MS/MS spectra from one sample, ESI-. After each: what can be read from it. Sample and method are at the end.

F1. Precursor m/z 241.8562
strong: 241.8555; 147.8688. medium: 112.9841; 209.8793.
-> Reads as inorganic or metal-containing ion. This scan alone may not settle the call. Confidence 0.78. Eluted at 1765 s. Energy setting: 21.5.

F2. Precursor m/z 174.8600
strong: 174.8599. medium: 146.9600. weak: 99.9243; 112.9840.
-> Reads as inorganic or metal-containing ion. Confidence 0.80. Eluted at 1765 s. Energy setting: 21.5.

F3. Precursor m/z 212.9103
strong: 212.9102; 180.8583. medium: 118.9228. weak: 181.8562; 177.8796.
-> Reads as inorganic or metal-containing ion. Confidence 0.80. Eluted at 1765 s. Energy setting: 21.5.

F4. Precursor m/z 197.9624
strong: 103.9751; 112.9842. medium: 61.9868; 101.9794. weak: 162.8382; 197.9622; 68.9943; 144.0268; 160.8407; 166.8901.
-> Reads as inorganic or metal-containing ion. Confidence 0.80. Eluted at 1765 s. Energy setting: 21.5.

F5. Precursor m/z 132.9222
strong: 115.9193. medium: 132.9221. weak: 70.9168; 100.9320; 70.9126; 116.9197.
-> Reads as inorganic or metal-containing ion. This scan alone may not settle the call. Confidence 0.78. Eluted at 1765 s. Energy setting: 21.5.

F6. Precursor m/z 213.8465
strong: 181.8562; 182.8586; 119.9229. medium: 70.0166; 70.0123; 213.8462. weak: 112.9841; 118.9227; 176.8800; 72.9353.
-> Reads as inorganic or metal-containing ion. Confidence 0.80. The spectrum may be mixed. Eluted at 1766 s. Energy setting: 21.5.

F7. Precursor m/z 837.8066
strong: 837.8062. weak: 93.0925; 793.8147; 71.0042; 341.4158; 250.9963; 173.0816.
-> Neutral losses: CO2 to 793.8147. Eluted at 1766 s. Energy setting: 21.5.

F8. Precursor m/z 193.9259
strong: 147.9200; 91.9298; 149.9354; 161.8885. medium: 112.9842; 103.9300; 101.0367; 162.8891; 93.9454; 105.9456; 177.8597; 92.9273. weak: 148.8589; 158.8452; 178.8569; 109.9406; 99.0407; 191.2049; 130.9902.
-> Reads as inorganic or metal-containing ion. Confidence 0.80. Eluted at 1766 s. Energy setting: 21.5.

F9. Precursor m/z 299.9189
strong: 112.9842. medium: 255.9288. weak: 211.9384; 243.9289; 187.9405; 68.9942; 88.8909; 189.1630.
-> Reads as inorganic or metal-containing ion. Confidence 0.80. Eluted at 1767 s. Energy setting: 21.5.

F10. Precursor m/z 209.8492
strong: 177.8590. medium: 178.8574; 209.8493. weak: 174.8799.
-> Reads as inorganic or metal-containing ion. Confidence 0.80. Eluted at 1767 s. Energy setting: 21.5.

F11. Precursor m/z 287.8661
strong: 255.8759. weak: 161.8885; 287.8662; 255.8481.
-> Reads as inorganic or metal-containing ion. This scan alone may not settle the call. Confidence 0.78. Eluted at 1767 s. Energy setting: 21.5.

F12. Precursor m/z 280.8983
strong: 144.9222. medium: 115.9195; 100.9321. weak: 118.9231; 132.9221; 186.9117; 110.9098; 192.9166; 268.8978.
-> Reads as inorganic or metal-containing ion. Confidence 0.80. Eluted at 1768 s. Energy setting: 21.5.

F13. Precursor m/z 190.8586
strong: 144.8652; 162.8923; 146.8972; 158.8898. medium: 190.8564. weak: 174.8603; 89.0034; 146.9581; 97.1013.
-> Reads as inorganic or metal-containing ion. Confidence 0.80. The spectrum may be mixed. Eluted at 1768 s. Energy setting: 21.5.

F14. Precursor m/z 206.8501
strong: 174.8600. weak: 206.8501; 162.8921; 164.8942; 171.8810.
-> Reads as inorganic or metal-containing ion. Confidence 0.80. Eluted at 1768 s. Energy setting: 21.5.

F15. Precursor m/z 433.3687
strong: 433.3686 [precursor]. weak: 389.3787 [C27H49O- (CO2 lost)]; 112.9839; 367.8367; 278.0781; 251.1630; 198.1127.
-> Best ion formula, uncertain: C28H49O3-. Confidence 0.88. Eluted at 1769 s. Energy setting: 21.5.

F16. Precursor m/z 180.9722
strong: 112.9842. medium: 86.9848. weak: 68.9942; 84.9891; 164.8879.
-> Reads as inorganic or metal-containing ion. Confidence 0.80. The spectrum may be mixed. Eluted at 1769 s. Energy setting: 21.5.

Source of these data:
Organism: Solanum lycopersicum
Instrument: Thermo Q Exactive Plus Orbitrap
Study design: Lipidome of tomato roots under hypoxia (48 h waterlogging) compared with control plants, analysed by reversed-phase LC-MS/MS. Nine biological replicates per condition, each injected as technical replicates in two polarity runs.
Sample: treatment: hypoxia (48 h waterlogging); method: C30 reversed phase, negative mode; extract: isopropanol/chloroform/methanol lipid extraction; material: roots; strain: Moneymaker
Title: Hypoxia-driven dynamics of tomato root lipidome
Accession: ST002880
